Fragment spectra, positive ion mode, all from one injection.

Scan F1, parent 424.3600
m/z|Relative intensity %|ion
89.0597|100|
133.0862|44|
71.0858|33|C5H11+
57.0704|31|C4H9+
109.1016|10|C8H13+
165.0922|10|
239.1500|9|
69.0703|9|C5H9+
85.1019|9|C6H13+
407.3389|8|
90.9768|8|
135.1174|6|C10H15+
81.0703|5|C6H9+
229.7423|5|
123.1051|4|
Annotation: [M+NH4]+ of C22H46O6; a weak lead is Laureth-5, CCCCCCCCCCCCOCCOCCOCCOCCOCCO or something close to it. Confidence 0.67. Eluted at 7.1 min.
Candidates for C22H46O6 [M+NH4]+, with the chance of each: Laureth-5, CCCCCCCCCCCCOCCOCCOCCOCCOCCO, p=0.67; CCCCCC(C)CCCCCOCCOCCOCCOCCOCCO, p=0.07; CCCCCCCCC(C)CCOCCOCCOCCOCCOCCO, p=0.06; CCCCCCC(C)CCCCOCCOCCOCCOCCOCCO, p=0.03; other, p=0.17

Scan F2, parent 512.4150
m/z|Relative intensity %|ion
89.0598|100|C4H9O2+
133.0858|44|C6H13O3+
57.0704|24|C4H9+
85.1013|20|C6H13+
71.0858|18|C5H11+
177.1121|12|C8H17O4+
90.9767|5|
Annotation: [M+NH4]+ of C26H54O8; a weak lead is Dodecylheptaglycol, CCCCCCCCCCCCOCCOCCOCCOCCOCCOCCOCCO or something close to it. Confidence 0.53. Eluted at 7.1 min.
Candidates for C26H54O8 [M+NH4]+, with the chance of each: Dodecylheptaglycol, CCCCCCCCCCCCOCCOCCOCCOCCOCCOCCOCCO, p=0.53; other, p=0.47

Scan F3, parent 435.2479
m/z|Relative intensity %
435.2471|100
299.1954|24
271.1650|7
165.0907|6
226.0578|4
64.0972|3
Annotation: Candidate ion formulas, none certain: C23H35N2O6+ (87% of fragment height). Eluted at 7.1 min.

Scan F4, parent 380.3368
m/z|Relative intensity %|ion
89.0598|100|
133.0858|41|
71.0859|33|C5H11+
57.0704|30|C4H9+
195.1229|29|C8H19O5+ (loss of C12H27N)
363.3089|24|C20H43O5+ (loss of NH3)
85.1015|18|C6H13+
86.0968|17|
177.1125|7|
151.0969|6|C6H15O4+
107.0703|5|C4H11O3+
Annotation: Likely 3,6,9,12-Tetraoxatetracosan-1-ol, CCCCCCCCCCCCOCCOCCOCCOCCO or a close isomer (C20H42O5, [M+NH4]+). Confidence 0.80. Eluted at 7.1 min.
Candidates for C20H42O5 [M+NH4]+, with the chance of each: 3,6,9,12-Tetraoxatetracosan-1-ol, CCCCCCCCCCCCOCCOCCOCCOCCO, p=0.80; 2-[2-[2-[2-(5-methylundecoxy)ethoxy]ethoxy]ethoxy]ethanol, CCCCCCC(C)CCCCOCCOCCOCCOCCO, p=0.05; other, p=0.15

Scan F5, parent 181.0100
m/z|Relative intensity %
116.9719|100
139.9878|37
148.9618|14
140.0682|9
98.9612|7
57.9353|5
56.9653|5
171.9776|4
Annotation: Reads as inorganic or metal-containing ion. Confidence 0.80. Eluted at 7.0 min.

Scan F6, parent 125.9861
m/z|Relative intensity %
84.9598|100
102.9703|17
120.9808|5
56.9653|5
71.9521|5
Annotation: Reads as inorganic or metal-containing ion. Confidence 0.80. Eluted at 7.1 min.

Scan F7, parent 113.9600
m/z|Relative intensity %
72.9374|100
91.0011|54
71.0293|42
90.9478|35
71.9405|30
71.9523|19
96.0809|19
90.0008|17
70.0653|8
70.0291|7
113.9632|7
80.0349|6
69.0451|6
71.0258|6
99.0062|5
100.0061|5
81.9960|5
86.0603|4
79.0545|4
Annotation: No annotation. Eluted at 7.1 min.

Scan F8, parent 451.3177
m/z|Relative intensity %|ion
451.3189|100|C23H48O6P+ precursor
89.0602|13|
71.0862|5|C5H11+
166.1196|3|
57.0703|2|C4H9+
69.9474|2|
Annotation: Ion formula probably C23H48O6P+. Confidence 0.62. Eluted at 7.1 min.
Candidates for C23H48O6P [M]+, with the chance of each: (2-methoxy-3-octadecoxypropoxy)-methylperoxy-oxophosphanium, CCCCCCCCCCCCCCCCCCOCC(CO[P+](=O)OOC)OC, p=0.13; other, p=0.87

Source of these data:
Organism or sample type: Rattus norvegicus
MS platform: Q Exactive
Study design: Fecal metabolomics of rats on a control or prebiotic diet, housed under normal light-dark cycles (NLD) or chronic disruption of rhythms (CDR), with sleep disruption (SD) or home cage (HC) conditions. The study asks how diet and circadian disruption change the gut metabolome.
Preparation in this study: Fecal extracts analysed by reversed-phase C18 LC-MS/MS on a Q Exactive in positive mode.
Treatment: prebiotic diet
Setting: chronic disruption of rhythms
Material: feces
Data set: ONR Primary - Rat - fecal
Keywords: ONR, Stool, metabolomics, sleep, GNPS
Repository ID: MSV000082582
